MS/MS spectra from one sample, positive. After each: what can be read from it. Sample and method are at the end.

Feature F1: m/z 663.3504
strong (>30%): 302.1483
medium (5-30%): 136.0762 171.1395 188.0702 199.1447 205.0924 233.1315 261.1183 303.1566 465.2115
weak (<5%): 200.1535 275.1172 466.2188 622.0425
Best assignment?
Likely Tynorphin, CC(C)C(N)C(=O)NC(C(=O)NC(Cc1ccc(O)cc1)C(=O)N1CCCC1C(=O)NC(Cc1c[nH]c2ccccc12)C(=O)O)C(C)C or a close isomer (C35H46N6O7, [M+H]+). Class: Polypeptides. (p = 0.73). RT = 226 s.
Peak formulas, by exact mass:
m/z 136.0762 C8H10NO+
m/z 188.0702 C11H10NO2+
m/z 199.1447 C10H19N2O2+
m/z 205.0924 C6H13N4O4+
m/z 233.1315 C18H17+
m/z 261.1183 C9H17N4O5+
Structure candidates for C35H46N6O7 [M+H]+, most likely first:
Tynorphin, CC(C)C(N)C(=O)NC(C(=O)NC(Cc1ccc(O)cc1)C(=O)N1CCCC1C(=O)NC(Cc1c[nH]c2ccccc12)C(=O)O)C(C)C (73%)
not listed (27%)

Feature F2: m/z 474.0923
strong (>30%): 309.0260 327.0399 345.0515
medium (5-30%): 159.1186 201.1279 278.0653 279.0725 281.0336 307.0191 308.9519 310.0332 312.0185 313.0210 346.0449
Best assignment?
Ion formula probably C16H20N5O10S+. (p = 0.70). RT = 222 s.
Peak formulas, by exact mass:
m/z 310.0332 C8H12N3O8S+
m/z 346.0449 C10H12N5O7S+
Structure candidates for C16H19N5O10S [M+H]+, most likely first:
NC(CCC(=O)NC(CSc1ccc([N+](=O)[O-])cc1[N+](=O)[O-])C(=O)NCC(=O)O)C(=O)O (47%)
not listed (53%)

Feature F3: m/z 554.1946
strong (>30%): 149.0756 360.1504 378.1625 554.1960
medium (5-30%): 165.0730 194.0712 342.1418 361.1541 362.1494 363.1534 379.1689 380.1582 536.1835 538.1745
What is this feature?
Likely formula C27H33ClFNO8 ([M+H]+, ion C27H34ClFNO8+). (p = 0.90). RT = 219 s.
Peak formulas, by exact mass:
m/z 149.0756 C10H10F+
m/z 342.1418 C21H22ClFN+
m/z 380.1582 C24H24ClFN+
m/z 536.1835 C27H32ClFNO7+ (H2O lost)
m/z 554.1960 C27H34ClFNO8+ (precursor)
Structure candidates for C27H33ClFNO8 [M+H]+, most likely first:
O=C(O)C1OC(OC2(c3ccc(Cl)cc3)CCN(CCCC(O)c3ccc(F)cc3)CC2)C(O)C(O)C1O (in silico) (13%)
O=C(O)C1OC(OC(CCCN2CCC(O)(c3ccc(Cl)cc3)CC2)c2ccc(F)cc2)C(O)C(O)C1O (in silico) (9%)
not listed (78%)

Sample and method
Source given for the study: animalia
MS platform: maXis
Preparation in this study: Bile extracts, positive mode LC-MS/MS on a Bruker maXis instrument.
Material: bile
Method: positive mode LC-MS/MS, maXis
Project: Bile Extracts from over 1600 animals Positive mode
Tags: Bile Acids, Animals, Bile Salts
